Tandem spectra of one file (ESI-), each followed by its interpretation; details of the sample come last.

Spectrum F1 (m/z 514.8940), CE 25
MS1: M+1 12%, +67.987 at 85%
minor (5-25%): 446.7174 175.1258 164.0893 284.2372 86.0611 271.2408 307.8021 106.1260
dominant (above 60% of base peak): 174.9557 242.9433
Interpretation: Reads as inorganic or metal-containing ion. This scan alone may not settle the call. Estimated probability 0.78. tR 1361 s.

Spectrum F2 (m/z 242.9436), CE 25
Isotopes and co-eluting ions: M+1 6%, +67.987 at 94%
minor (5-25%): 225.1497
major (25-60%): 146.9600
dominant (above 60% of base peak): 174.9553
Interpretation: Reads as inorganic or metal-containing ion. This scan alone may not settle the call. Estimated probability 0.78. tR 1362 s.

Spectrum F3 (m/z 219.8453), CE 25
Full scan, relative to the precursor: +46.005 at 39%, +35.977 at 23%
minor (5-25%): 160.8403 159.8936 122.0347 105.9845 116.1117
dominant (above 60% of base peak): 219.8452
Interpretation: Reads as inorganic or metal-containing ion. Estimated probability 0.65. tR 1362 s.

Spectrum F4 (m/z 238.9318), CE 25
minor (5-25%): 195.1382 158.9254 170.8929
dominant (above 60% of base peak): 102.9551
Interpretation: Reads as inorganic or metal-containing ion. Estimated probability 0.80. The spectrum may be mixed. tR 1362 s.

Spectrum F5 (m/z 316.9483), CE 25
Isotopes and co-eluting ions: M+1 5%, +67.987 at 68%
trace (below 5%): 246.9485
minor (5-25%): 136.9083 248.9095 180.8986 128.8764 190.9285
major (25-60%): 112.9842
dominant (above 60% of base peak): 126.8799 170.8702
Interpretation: Reads as inorganic or metal-containing ion. Estimated probability 0.80. tR 1363 s.

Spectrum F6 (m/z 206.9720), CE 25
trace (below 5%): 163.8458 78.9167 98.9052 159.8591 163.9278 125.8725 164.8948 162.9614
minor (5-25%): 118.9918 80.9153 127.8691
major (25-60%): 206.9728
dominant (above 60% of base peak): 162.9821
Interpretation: Reads as inorganic or metal-containing ion. Estimated probability 0.80. tR 1363 s.

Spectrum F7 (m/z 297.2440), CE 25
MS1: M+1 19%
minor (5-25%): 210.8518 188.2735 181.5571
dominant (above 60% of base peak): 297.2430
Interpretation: Ion formula probably C18H33O3-. This scan alone may not settle the call. tR 1364 s.

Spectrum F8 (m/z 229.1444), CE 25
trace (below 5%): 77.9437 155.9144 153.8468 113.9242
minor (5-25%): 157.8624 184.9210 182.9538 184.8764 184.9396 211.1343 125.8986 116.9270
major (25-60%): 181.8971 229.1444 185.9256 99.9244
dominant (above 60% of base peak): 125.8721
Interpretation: Ion formula probably C12H21O4-. This scan alone may not settle the call. Some main peaks are unassigned, so the spectrum may be mixed. tR 1364 s.

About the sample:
Organism: Homo sapiens
MS platform: Thermo Q Exactive Orbitrap
Run details: genotype: STBD1 knockdown (shSTBD1); material: renal cancer cells; strain: RCC4; medium: DMEM with 10% fetal bovine serum; method: negative ion mode; extract: methanol-chloroform lipid extraction
Data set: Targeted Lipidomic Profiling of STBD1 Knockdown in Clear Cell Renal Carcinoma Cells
